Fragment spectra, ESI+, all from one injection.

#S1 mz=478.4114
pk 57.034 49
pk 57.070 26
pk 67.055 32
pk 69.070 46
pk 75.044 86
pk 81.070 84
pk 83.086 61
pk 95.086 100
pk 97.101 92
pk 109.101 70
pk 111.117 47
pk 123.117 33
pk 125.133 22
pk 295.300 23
Likely formula C26H52O6 ([M+NH4]+, ion C26H56NO6+). This ion alone may not settle the call. tR 381 s.
Fragment ions: 57.034 C3H5O+; 57.070 C4H9+; 67.055 C5H7+; 69.070 C5H9+; 75.044 C3H7O2+; 81.070 C6H9+; 83.086 C6H11+; 95.086 C7H11+; 97.101 C7H13+; 109.101 C8H13+; 111.117 C8H15+; 123.117 C9H15+; 125.133 C9H17+

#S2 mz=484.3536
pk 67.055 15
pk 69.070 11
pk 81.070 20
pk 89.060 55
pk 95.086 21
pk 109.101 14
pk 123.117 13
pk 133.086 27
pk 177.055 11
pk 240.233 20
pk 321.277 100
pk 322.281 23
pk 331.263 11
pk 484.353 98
Tentative composition C29H46N3O3+. This ion alone may not settle the call. tR 388 s.
Fragment ions: 67.055 C5H7+; 69.070 C5H9+; 81.070 C6H9+; 95.086 C7H11+; 109.101 C8H13+; 123.117 C9H15+; 177.055 C10H9O3+; 240.233 C15H30NO+; 321.277 C19H35N3O+•; 331.263 C22H35O2+; 484.353 precursor

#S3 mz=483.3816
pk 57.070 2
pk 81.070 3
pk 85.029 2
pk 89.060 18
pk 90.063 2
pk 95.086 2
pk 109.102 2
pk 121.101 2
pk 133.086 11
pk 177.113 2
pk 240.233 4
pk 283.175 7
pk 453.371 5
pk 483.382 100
Likely formula C30H52O3 ([M+Na]+, ion C30H52NaO3+). This ion alone may not settle the call. tR 390 s.
Fragment ions: 57.070 C4H9+; 81.070 C6H9+; 85.029 C4H5O2+; 95.086 C7H11+; 109.102 C8H13+; 453.371 C29H50NaO2+ loss of CH2O; 483.382 precursor

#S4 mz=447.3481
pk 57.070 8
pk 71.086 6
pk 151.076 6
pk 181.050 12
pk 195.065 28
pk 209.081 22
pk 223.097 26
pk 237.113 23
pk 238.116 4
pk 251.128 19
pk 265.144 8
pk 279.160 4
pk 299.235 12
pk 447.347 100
The ion is C28H47O4+. This scan alone may not settle the call. tR 380 s.
Fragment ions: 57.070 C4H9+; 71.086 C5H11+; 151.076 C9H11O2+; 181.050 C9H9O4+; 195.065 C10H11O4+; 209.081 C11H13O4+; 223.097 C12H15O4+; 237.113 C13H17O4+; 251.128 C14H19O4+; 265.144 C15H21O4+; 279.160 C16H23O4+; 447.347 precursor

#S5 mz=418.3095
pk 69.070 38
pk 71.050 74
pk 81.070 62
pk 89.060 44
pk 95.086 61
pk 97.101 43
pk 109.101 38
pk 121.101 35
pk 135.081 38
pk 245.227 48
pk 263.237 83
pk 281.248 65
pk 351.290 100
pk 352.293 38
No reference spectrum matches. No formula scored well. Small ions: 135.081 C9H11O+, 109.101 C8H13+, 97.101 C7H13+, 95.086 C7H11+, 89.060 C4H9O2+, 81.070 C6H9+, 71.050 C4H7O+, 69.070 C5H9+. Often a marker: 89.060 (polyethylene glycol unit); isomers are possible. tR 382 s.

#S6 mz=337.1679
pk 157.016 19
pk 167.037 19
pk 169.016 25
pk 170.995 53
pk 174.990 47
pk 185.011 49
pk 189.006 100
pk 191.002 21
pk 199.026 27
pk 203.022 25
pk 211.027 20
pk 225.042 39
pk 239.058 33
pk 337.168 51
Likely metal adduct ion. tR 390 s.

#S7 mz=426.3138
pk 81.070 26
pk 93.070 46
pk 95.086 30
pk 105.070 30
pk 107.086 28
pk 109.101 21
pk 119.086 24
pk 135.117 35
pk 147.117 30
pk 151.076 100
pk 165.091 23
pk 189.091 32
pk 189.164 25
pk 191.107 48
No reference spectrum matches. Tentative formulas, best first: C24H45NO3P+, score 0.45. Small ions: 165.091 C10H13O2+, 151.076 C9H11O2+, 147.117 C11H15+, 135.117 C10H15+, 119.086 C9H11+, 109.101 C8H13+, 107.086 C8H11+, 105.070 C8H9+, 95.086 C7H11+, 93.070 C7H9+, 81.070 C6H9+. tR 384 s.

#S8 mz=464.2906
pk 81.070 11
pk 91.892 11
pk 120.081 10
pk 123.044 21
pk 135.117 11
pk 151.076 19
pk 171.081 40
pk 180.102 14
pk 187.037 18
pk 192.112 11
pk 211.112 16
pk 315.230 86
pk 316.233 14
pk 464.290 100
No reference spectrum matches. No formula scored well. Small ions: 151.076 C9H11O2+, 135.117 C10H15+, 123.044 C7H7O2+, 120.081 C8H10N+, 81.070 C6H9+. tR 379 s.

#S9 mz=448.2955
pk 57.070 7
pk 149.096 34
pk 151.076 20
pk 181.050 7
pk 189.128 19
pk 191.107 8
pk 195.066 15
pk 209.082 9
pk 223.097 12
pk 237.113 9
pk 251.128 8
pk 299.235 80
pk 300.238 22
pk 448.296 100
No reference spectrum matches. No formula scored well. Small ions: 151.076 C9H11O2+, 149.096 C10H13O+, 57.070 C4H9+. tR 384 s.

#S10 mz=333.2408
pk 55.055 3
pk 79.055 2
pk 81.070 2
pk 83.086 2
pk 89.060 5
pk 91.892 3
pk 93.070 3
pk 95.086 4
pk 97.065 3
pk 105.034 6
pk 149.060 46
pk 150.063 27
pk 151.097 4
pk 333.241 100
Tentative composition C19H34NaO3+. This ion alone may not settle the call. tR 388 s.

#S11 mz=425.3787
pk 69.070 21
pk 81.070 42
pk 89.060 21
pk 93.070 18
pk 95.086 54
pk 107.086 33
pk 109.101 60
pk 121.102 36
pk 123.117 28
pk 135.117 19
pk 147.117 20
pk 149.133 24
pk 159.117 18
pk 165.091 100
The ion is C30H49O+. tR 391 s.
Fragment ions: 69.070 C5H9+; 81.070 C6H9+; 93.070 C7H9+; 95.086 C7H11+; 107.086 C8H11+; 109.101 C8H13+; 123.117 C9H15+; 135.117 C10H15+; 147.117 C11H15+; 149.133 C11H17+; 159.117 C12H15+

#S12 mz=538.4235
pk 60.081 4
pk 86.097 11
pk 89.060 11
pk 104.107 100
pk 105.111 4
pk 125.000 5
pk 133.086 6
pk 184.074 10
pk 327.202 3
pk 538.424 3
Likely formula C28H60NO6P ([M+H]+, ion C28H61NO6P+). tR 382 s.
Fragment ions: 86.097 C5H12N+; 104.107 C5H14NO+; 125.000 C2H6O4P+; 184.074 C5H15NO4P+; 538.424 precursor

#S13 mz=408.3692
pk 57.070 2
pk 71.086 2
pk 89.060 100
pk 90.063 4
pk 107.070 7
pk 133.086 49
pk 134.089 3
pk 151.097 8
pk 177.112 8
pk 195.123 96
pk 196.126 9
Tentatively 2-[2-[2-(2-tetradecoxyethoxy)ethoxy]ethoxy]ethanol, CCCCCCCCCCCCCCOCCOCCOCCOCCO or a related isomer (C22H46O5, [M+NH4]+). tR 387 s.
Fragment ions: 107.070 C4H11O3+; 151.097 C6H15O4+; 195.123 C8H19O5+
Candidates for C22H46O5 [M+NH4]+, with the chance of each: 2-[2-[2-(2-tetradecoxyethoxy)ethoxy]ethoxy]ethanol, CCCCCCCCCCCCCCOCCOCCOCCOCCO: 0.64; not listed: 0.36

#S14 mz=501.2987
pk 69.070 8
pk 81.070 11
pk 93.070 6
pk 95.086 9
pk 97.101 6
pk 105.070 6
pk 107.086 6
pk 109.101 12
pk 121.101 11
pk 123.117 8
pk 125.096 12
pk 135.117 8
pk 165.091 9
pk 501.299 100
Likely formula C31H42O4 ([M+Na]+, ion C31H42NaO4+). This ion alone may not settle the call. tR 387 s.
Fragment ions: 69.070 C5H9+; 81.070 C6H9+; 93.070 C7H9+; 95.086 C7H11+; 97.101 C7H13+; 105.070 C8H9+; 107.086 C8H11+; 109.101 C8H13+; 123.117 C9H15+; 125.096 C8H13O+; 135.117 C10H15+; 165.091 C10H13O2+; 501.299 precursor

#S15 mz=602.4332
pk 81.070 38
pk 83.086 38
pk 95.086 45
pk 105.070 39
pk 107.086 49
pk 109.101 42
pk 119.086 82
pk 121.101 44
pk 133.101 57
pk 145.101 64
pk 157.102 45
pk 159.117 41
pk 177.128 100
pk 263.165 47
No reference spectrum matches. Tentative formulas, best first: C36H61NO4P+, score 0.13. Small ions: 159.117 C12H15+, 157.102 C12H13+, 145.101 C11H13+, 133.101 C10H13+, 119.086 C9H11+, 109.101 C8H13+, 107.086 C8H11+, 105.070 C8H9+, 95.086 C7H11+, 83.086 C6H11+, 81.070 C6H9+. tR 389 s.

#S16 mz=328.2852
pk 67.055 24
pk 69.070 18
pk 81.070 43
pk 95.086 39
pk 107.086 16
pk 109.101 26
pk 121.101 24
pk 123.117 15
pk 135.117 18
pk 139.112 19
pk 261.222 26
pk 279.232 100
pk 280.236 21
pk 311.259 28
Tentatively the lipid FA 18:2;O methyl ester (C19H34O3, [M+NH4]+). tR 386 s.
Fragment ions: 67.055 C5H7+; 69.070 C5H9+; 81.070 C6H9+; 95.086 C7H11+; 107.086 C8H11+; 109.101 C8H13+; 123.117 C9H15+; 135.117 C10H15+; 139.112 C9H15O+; 261.222 C18H29O+ loss of CH9NO2; 279.232 C18H31O2+ loss of CH7NO; 311.259 C19H35O3+ loss of NH3

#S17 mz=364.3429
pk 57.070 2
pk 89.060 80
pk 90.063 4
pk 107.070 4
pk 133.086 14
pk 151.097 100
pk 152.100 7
Tentatively 2-[2-(2-tetradecoxyethoxy)ethoxy]ethanol, CCCCCCCCCCCCCCOCCOCCOCCO or a related isomer (C20H42O4, [M+NH4]+). tR 388 s.
Fragment ions: 107.070 C4H11O3+; 151.097 C6H15O4+
Candidates for C20H42O4 [M+NH4]+, with the chance of each: 2-[2-(2-tetradecoxyethoxy)ethoxy]ethanol, CCCCCCCCCCCCCCOCCOCCOCCO: 0.59; not listed: 0.41

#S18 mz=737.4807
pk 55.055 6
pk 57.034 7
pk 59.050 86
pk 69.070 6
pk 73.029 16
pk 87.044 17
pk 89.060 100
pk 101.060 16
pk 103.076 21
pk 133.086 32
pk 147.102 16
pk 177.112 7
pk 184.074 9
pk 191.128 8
Likely formula C40H66N4O7 ([M+Na]+, ion C40H66N4NaO7+). This ion alone may not settle the call. tR 387 s.
Fragment ions: 55.055 C4H7+; 57.034 C3H5O+; 59.050 C3H7O+; 69.070 C5H9+; 73.029 C3H5O2+; 87.044 C4H7O2+; 101.060 C5H9O2+; 103.076 C5H11O2+; 147.102 C7H15O3+; 184.074 C10H11NNaO+; 191.128 C9H19O4+

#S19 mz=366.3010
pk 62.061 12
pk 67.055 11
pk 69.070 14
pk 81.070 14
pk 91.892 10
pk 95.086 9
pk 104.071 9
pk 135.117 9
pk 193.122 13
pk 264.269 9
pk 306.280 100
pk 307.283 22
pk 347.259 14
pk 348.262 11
Likely formula C22H39NO3 ([M+H]+, ion C22H40NO3+). tR 379 s.
Fragment ions: 62.061 C2H8NO+; 67.055 C5H7+; 69.070 C5H9+; 81.070 C6H9+; 95.086 C7H11+; 104.071 C4H10NO2+; 135.117 C10H15+; 193.122 C12H17O2+; 264.269 C18H34N+; 306.280 C20H36NO+ loss of C2H4O2
Candidates for C22H39NO3 [M+H]+, with the chance of each: CCCCCC=CCC=CCCCCCCCC(=O)NCCOC(C)=O (in silico): 0.22; not listed: 0.78

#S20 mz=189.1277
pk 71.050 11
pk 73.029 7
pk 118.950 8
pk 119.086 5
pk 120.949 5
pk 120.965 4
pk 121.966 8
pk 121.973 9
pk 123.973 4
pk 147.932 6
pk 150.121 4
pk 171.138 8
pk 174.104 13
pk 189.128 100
Tentative composition C13H17O+. May be an in-source fragment. tR 385 s.

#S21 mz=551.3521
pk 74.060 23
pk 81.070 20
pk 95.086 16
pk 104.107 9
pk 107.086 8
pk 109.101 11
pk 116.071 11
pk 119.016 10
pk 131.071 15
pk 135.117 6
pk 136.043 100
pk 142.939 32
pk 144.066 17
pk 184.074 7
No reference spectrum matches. No formula scored well. Small ions: 144.066 C6H10NO3+, 135.117 C10H15+, 131.071 C6H11O3+, 116.071 C5H10NO2+, 109.101 C8H13+, 107.086 C8H11+, 104.107 C5H14NO+, 95.086 C7H11+, 81.070 C6H9+, 74.060 C3H8NO+. tR 382 s.

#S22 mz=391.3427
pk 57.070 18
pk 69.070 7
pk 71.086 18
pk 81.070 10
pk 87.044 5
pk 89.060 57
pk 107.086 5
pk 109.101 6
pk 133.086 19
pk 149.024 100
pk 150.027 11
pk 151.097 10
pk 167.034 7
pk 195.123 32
The ion is C22H47O5+. Class: Organooxygen compounds. tR 389 s.
Fragment ions: 57.070 C4H9+; 69.070 C5H9+; 71.086 C5H11+; 81.070 C6H9+; 87.044 C4H7O2+; 107.086 C8H11+; 109.101 C8H13+; 151.097 C6H15O4+; 195.123 C8H19O5+

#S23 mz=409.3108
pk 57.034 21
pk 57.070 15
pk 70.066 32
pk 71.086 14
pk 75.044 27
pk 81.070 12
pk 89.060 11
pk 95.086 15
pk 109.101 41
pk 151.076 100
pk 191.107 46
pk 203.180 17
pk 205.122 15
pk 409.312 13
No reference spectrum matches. No formula scored well. Small ions: 151.076 C9H11O2+, 109.101 C8H13+, 95.086 C7H11+, 89.060 C4H9O2+, 81.070 C6H9+, 75.044 C3H7O2+, 71.086 C5H11+, 70.066 C4H8N+, 57.070 C4H9+, 57.034 C3H5O+. Often a marker: 70.066 (proline immonium); isomers are possible. tR 382 s.

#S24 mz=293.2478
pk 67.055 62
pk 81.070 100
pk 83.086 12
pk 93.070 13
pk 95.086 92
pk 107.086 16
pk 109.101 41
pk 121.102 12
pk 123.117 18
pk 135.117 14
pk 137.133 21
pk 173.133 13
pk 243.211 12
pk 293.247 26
Tentatively the lipid FA 18:3 methyl ester (C19H32O2, [M+H]+). tR 390 s.
Fragment ions: 67.055 C5H7+; 81.070 C6H9+; 83.086 C6H11+; 93.070 C7H9+; 95.086 C7H11+; 107.086 C8H11+; 109.101 C8H13+; 123.117 C9H15+; 135.117 C10H15+; 137.133 C10H17+; 243.211 C18H27+ loss of CH6O2; 293.247 precursor

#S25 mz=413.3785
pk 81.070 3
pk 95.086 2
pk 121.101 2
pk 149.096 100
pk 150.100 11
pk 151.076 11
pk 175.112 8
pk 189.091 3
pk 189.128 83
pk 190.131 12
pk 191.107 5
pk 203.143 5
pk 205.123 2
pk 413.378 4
Tentatively alpha-Tocopherol, Cc1c(C)c2c(c(C)c1O)CCC(C)(CCCC(C)CCCC(C)CCCC(C)C)O2 or a related isomer (C29H50O2, [M+H-H2O]+). tR 385 s.
Fragment ions: 149.096 C10H13O+; 175.112 C12H15O+; 189.128 C13H17O+; 203.143 C14H19O+; 413.378 precursor
Candidates, with the chance of each: alpha-Tocopherol, Cc1c(C)c2c(c(C)c1O)CCC(C)(CCCC(C)CCCC(C)CCCC(C)C)O2 as [M+H-H2O]+: 0.60; 2,5,7,8-tetramethyl-2-(4,8,12-trimethyltridecyl)chromene, Cc1cc(C)c2c(c1C)OC(C)(CCCC(C)CCCC(C)CCCC(C)C)C=C2 as [M+H]+ (in silico): 0.04; 2-hexadecyl-2,5,7,8-tetramethyl-3,4-dihydrochromen-6-ol, CCCCCCCCCCCCCCCCC1(C)CCc2c(C)c(O)c(C)c(C)c2O1 as [M+H-H2O]+: 0.03; Cc1cc(C)c2c(c1C)OC(C)(CCCC(C)CCCC(C)CCCC(C)C)C(O)C2 as [M+H-H2O]+: 0.03; Cc1c(C)c2c(c(C)c1O)CC(C)(CCCC(C)CCCC(C)CCCC(C)C)OC2 as [M+H-H2O]+: 0.03; not listed: 0.27

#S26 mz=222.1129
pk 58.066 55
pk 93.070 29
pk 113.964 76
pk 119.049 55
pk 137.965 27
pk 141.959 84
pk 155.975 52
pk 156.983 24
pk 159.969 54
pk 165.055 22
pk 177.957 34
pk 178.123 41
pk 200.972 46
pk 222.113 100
Tentative composition C12H16NO3+. Much of the strong signal is not assigned to this ion. tR 386 s.

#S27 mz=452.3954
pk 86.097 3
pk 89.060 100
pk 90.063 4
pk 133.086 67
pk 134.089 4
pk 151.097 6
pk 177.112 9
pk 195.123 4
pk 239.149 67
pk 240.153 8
[M+NH4]+ of C24H50O6; probably CCCCCCCCCCCCCCOCCOCCOCCOCCOCCO or a near isomer. tR 387 s.
Fragment ions: 151.097 C6H15O4+; 195.123 C8H19O5+; 239.149 C10H23O6+
Candidates for C24H50O6 [M+NH4]+, with the chance of each: CCCCCCCCCCCCCCOCCOCCOCCOCCOCCO: 0.75; not listed: 0.25

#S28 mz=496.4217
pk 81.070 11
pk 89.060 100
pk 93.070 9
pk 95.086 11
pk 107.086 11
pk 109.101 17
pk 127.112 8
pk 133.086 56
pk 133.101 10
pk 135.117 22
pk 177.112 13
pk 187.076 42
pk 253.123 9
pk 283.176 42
Likely formula C26H54O7 ([M+NH4]+, ion C26H58NO7+). This scan alone may not settle the call. tR 386 s.
Fragment ions: 81.070 C6H9+; 93.070 C7H9+; 95.086 C7H11+; 107.086 C8H11+; 109.101 C8H13+; 127.112 C8H15O+; 133.101 C10H13+; 135.117 C10H15+; 283.176 C12H27O7+
Candidates for C26H54O7 [M+NH4]+, with the chance of each: 3,6,9,12,15,18-Hexaoxadotriacontan-1-ol, CCCCCCCCCCCCCCOCCOCCOCCOCCOCCOCCO: 0.28; CCCCCCCCCCCCC(C)OCCOCCOCCOCCOCCOCCO (in silico): 0.05; not listed: 0.67

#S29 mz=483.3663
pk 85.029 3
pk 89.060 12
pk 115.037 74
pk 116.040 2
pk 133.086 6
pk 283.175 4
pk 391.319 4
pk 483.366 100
Likely formula C26H52O6 ([M+Na]+, ion C26H52NaO6+). tR 381 s.
Fragment ions: 85.029 C4H5O2+; 115.037 C3H8NaO3+; 391.319 C23H44NaO3+ loss of C3H8O3; 483.366 precursor

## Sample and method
Sample origin: Mus musculus
MS platform: Q Exactive
Method: C18 positive mode DDA Q Exactive
Material: feces
Data set: Maternal Infant Mouse Antibiotics
